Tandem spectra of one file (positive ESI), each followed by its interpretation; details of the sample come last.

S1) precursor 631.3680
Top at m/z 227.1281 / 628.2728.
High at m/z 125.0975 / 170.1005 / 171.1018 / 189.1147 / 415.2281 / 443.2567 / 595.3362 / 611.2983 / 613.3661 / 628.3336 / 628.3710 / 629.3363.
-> Ion formula probably C32H55O12+. A better scan would help confirm this. Much of the strong signal is not assigned to this ion. Eluted at 4.9 min.

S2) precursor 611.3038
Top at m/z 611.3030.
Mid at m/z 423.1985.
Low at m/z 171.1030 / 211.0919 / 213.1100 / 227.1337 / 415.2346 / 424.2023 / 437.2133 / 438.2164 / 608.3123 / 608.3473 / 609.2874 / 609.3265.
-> Ion formula probably C29H48NaO12+. Eluted at 4.9 min.
Assigned peaks: 611.3030 precursor; 437.2133 C21H34NaO8+; 423.1985 C20H32NaO8+; 213.1100 C9H18NaO4+

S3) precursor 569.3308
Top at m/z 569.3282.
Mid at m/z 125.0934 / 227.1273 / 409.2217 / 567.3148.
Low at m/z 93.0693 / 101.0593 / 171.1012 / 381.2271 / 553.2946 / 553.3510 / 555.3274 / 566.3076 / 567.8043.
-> Ion formula probably C30H49O10+. A better scan would help confirm this. Eluted at 4.9 min.

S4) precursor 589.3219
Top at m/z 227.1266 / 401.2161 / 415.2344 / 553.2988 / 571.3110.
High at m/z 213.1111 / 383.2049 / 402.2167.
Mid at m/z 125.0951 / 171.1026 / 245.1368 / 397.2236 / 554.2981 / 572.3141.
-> Ion formula probably C29H49O12+. Eluted at 4.9 min.
Assigned peaks: 571.3110 C29H47O11+; 553.2988 C29H45O10+; 401.2161 C20H33O8+; 383.2049 C20H31O7+; 227.1266 C12H19O4+; 213.1111 C11H17O4+; 125.0951 C8H13O+

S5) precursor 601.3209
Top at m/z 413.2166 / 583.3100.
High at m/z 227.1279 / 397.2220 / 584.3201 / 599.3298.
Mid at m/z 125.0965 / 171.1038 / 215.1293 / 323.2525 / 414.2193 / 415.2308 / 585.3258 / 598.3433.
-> Ion formula probably C30H49O12+. A better scan would help confirm this. Confidence 0.81. Eluted at 4.9 min.
Assigned peaks: 584.3201 C30H48O11+•; 583.3100 C30H47O11+; 415.2308 C21H35O8+; 413.2166 C21H33O8+; 397.2220 C21H33O7+; 227.1279 C12H19O4+; 125.0965 C8H13O+

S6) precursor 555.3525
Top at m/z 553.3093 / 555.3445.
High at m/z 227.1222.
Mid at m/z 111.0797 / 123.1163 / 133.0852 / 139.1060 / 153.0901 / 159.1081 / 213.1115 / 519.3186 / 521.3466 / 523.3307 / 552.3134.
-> Low-mass fragments fit 123.1163 C9H15+. Eluted at 4.9 min.

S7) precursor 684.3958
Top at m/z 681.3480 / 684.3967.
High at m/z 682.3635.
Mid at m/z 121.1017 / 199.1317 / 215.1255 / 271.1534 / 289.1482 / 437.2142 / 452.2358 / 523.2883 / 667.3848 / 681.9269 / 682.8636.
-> Low-mass fragments fit 121.1017 C9H13+. Eluted at 5.0 min.

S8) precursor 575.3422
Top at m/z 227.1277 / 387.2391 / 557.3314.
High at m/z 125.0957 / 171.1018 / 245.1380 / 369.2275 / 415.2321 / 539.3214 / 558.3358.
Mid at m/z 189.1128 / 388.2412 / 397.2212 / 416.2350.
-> Ion formula probably C29H51O11+. Eluted at 5.0 min.
Assigned peaks: 557.3314 C29H49O10+; 539.3214 C29H47O9+; 415.2321 C21H35O8+; 397.2212 C21H33O7+; 387.2391 C20H35O7+; 369.2275 C20H33O6+; 245.1380 C12H21O5+; 227.1277 C12H19O4+; 189.1128 C9H17O4+; 171.1018 C9H15O3+; 125.0957 C8H13O+

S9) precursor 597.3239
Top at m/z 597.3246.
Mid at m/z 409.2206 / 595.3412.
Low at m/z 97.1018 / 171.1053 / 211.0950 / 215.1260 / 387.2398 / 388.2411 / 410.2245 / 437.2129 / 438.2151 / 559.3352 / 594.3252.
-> Ion formula probably C29H50NaO11+. Eluted at 5.0 min.
Assigned peaks: 597.3246 precursor; 437.2129 C21H34NaO8+; 215.1260 C9H20NaO4+; 97.1018 C7H13+

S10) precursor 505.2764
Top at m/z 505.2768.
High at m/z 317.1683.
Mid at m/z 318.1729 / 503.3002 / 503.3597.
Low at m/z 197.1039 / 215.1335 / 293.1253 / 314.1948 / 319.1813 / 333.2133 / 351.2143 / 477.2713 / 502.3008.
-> Ion formula probably C26H42NaO8+. A better scan would help confirm this. Eluted at 5.0 min.

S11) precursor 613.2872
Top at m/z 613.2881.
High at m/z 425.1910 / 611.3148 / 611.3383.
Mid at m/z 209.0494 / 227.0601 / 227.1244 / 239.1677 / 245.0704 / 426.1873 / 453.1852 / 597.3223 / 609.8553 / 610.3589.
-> Not annotated. Eluted at 5.0 min.

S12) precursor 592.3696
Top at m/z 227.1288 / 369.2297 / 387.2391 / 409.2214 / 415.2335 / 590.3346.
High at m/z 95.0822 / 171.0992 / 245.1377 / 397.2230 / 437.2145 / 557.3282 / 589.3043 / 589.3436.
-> Ion formula C29H54NO11+; adduct and structure open. A better scan would help confirm this. Eluted at 5.0 min.

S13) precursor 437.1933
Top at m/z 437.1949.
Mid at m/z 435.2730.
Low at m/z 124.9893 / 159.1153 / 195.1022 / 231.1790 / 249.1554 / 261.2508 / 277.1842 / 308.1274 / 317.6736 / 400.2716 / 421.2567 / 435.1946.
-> Ion formula probably C24H30NaO6+. A better scan would help confirm this. Eluted at 5.0 min.

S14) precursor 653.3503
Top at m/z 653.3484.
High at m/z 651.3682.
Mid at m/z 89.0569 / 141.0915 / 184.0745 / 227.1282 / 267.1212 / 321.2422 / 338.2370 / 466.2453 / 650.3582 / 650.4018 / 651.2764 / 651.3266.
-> Low-mass fragments fit 141.0915 C8H13O2+. Eluted at 5.0 min.

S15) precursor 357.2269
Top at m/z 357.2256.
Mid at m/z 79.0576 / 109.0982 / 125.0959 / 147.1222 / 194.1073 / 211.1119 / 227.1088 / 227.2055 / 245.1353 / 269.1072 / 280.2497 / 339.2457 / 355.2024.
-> Ion formula probably C19H33O6+. A better scan would help confirm this. Eluted at 5.0 min.

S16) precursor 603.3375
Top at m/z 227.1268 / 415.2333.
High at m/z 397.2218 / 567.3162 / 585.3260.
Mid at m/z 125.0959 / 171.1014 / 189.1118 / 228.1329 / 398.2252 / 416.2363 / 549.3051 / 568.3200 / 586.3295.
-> Ion formula probably C30H51O12+. Eluted at 5.1 min.
Assigned peaks: 585.3260 C30H49O11+; 567.3162 C30H47O10+; 549.3051 C30H45O9+; 415.2333 C21H35O8+; 397.2218 C21H33O7+; 227.1268 C12H19O4+; 189.1118 C9H17O4+; 171.1014 C9H15O3+; 125.0959 C8H13O+

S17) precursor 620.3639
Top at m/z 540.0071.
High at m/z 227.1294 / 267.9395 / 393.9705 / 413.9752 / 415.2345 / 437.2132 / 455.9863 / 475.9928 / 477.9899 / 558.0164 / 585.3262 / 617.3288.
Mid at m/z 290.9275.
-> Ion formula C30H54NO12+; adduct and structure open. A better scan would help confirm this. Much of the strong signal is not assigned to this ion. Eluted at 5.1 min.

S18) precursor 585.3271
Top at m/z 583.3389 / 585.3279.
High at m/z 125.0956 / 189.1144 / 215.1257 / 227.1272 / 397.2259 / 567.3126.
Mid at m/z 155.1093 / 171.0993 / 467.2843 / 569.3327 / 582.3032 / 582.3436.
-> Ion formula C30H49O11+; adduct and structure open. Another ion of the same compound would help confirm this. Eluted at 5.1 min.

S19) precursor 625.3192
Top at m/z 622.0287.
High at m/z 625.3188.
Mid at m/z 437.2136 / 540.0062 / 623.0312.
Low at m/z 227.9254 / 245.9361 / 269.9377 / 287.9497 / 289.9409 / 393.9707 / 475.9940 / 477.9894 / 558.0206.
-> Ion formula probably C30H50NaO12+. Another ion of the same compound would help confirm this. Much of the strong signal is not assigned to this ion. Eluted at 5.1 min.

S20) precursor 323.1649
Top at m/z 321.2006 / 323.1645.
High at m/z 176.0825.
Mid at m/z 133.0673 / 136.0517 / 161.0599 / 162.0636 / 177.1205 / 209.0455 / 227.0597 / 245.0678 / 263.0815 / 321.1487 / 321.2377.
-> Ion formula probably C21H23O3+. A better scan would help confirm this. Eluted at 5.1 min.

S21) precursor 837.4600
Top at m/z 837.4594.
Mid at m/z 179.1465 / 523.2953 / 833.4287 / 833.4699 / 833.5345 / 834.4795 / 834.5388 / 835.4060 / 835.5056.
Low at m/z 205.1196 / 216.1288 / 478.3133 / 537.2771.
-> Ion formula probably C42H70NaO15+. Eluted at 5.1 min.

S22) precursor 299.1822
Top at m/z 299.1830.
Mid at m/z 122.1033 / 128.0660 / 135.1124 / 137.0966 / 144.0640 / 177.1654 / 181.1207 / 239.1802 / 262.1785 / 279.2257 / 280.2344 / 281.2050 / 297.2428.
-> Low-mass fragments fit 135.1124 C5H15N2O2+. Eluted at 5.1 min.

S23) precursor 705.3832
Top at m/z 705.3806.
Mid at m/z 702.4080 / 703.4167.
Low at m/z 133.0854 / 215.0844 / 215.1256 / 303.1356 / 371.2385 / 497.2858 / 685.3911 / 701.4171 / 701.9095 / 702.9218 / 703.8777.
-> Ion formula probably C36H58NaO12+. A better scan would help confirm this. Eluted at 5.1 min.

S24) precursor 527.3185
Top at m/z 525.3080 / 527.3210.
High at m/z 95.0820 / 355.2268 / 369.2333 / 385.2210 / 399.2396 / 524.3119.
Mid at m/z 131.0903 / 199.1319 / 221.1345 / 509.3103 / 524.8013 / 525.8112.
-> Ion formula probably C28H47O9+. A better scan would help confirm this. Eluted at 5.1 min.

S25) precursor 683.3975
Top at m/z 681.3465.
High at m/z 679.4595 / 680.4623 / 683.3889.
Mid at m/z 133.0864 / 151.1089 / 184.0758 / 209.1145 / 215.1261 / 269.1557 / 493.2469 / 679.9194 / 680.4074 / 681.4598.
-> Ion formula probably C36H59O12+. Another ion of the same compound would help confirm this. Much of the strong signal is not assigned to this ion. Eluted at 5.2 min.

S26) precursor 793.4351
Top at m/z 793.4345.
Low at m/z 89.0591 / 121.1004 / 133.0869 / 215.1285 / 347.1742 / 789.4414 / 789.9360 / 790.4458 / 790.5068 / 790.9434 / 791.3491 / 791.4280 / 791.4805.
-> Low-mass fragments fit 121.1004 C9H13+, 89.0591 C4H9O2+. Often a marker: 89.0591 (polyethylene glycol unit); isomers are possible. Eluted at 5.2 min.

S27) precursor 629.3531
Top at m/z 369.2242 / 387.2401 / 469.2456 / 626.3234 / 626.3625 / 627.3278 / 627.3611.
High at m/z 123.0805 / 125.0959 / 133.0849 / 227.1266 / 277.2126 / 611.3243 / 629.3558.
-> Low-mass fragments fit 125.0959 C8H13O+, 123.0805 C8H11O+. Eluted at 5.2 min.

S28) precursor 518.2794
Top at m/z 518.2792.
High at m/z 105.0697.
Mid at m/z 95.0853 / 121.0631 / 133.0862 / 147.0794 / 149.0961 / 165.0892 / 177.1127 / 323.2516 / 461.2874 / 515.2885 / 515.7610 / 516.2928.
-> Low-mass fragments fit 149.0961 C10H13O+, 133.0862 C6H13O3+, 105.0697 C8H9+, 95.0853 C7H11+. Often a marker: 133.0862 (polyethylene glycol unit); isomers are possible. Eluted at 5.2 min.

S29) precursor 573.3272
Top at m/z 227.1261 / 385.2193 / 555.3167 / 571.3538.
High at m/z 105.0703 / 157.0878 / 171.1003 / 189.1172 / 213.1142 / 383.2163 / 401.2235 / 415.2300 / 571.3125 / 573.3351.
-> Mass differences fit H2O to 555.3167. Low-mass fragments fit 105.0703 C8H9+. Eluted at 5.2 min.
